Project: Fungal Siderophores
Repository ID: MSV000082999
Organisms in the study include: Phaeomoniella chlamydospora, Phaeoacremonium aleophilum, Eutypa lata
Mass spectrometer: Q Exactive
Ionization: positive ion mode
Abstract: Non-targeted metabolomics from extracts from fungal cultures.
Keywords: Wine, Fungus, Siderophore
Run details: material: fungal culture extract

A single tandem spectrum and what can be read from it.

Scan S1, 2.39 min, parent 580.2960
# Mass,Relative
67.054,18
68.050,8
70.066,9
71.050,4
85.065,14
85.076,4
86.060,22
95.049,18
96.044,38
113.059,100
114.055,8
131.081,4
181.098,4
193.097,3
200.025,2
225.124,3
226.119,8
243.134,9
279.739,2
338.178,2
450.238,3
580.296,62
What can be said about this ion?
By mass alone: 114.055 C5H8NO2+, 113.059 C6H9O2+, 96.044 C5H6NO+, 95.049 C6H7O+, 86.060 C4H8NO+, 85.065 C5H9O+, 70.066 C4H8N+, 67.054 C5H7+. Formula: undetermined. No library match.
